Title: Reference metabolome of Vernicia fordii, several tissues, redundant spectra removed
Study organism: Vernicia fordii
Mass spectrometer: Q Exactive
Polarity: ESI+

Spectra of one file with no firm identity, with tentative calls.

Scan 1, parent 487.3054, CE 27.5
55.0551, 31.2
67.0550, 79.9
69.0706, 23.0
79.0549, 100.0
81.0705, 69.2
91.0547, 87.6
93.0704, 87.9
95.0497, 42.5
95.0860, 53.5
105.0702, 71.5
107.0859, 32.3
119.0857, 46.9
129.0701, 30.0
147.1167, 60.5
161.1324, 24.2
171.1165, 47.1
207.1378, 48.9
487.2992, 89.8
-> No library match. Candidate ion formulas, none certain: C29H43O6+ (score 0.84, explains 86%). Assuming C29H43O6+: main product ions: 207.1378 C13H19O2+, 171.1165 C13H15+, 161.1324 C12H17+, 147.1167 C11H15+, 129.0701 C10H9+, 119.0857 C9H11+, 107.0859 C8H11+, 105.0702 C8H9+, 95.0860 C7H11+, 95.0497 C6H7O+, 93.0704 C7H9+, 91.0547 C7H7+, 81.0705 C6H9+, 79.0549 C6H7+, 69.0706 C5H9+, 67.0550 C5H7+, 55.0551 C4H7+.

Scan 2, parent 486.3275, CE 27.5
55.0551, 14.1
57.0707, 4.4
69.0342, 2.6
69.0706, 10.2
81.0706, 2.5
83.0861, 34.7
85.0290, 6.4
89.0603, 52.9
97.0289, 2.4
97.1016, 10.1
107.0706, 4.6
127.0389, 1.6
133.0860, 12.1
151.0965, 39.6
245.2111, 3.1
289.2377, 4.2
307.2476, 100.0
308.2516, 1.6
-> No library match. Candidate ion formulas, none certain: C22H48NO10+ (score 0.50, explains 79%). If right, neutral C22H44O10, [M+NH4]+. Assuming C22H48NO10+: main product ions: 307.2476 C16H35O5+, 289.2377 C16H33O4+, 151.0965 C6H15O4+, 133.0860 C6H13O3+, 107.0706 C4H11O3+, 97.1016 C7H13+, 89.0603 C4H9O2+, 85.0290 C4H5O2+, 83.0861 C6H11+, 69.0706 C5H9+, 57.0707 C4H9+, 55.0551 C4H7+.

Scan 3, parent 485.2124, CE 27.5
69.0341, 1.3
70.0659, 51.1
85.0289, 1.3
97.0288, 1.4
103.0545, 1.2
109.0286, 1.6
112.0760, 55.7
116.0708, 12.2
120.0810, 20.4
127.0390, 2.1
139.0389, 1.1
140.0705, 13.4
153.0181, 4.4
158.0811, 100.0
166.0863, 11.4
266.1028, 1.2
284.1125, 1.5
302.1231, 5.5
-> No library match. No confident formula. Small ions: 158.0811 C7H12NO3+, 140.0705 C7H10NO2+, 120.0810 C8H10N+, 116.0708 C5H10NO2+, 112.0760 C6H10NO+.
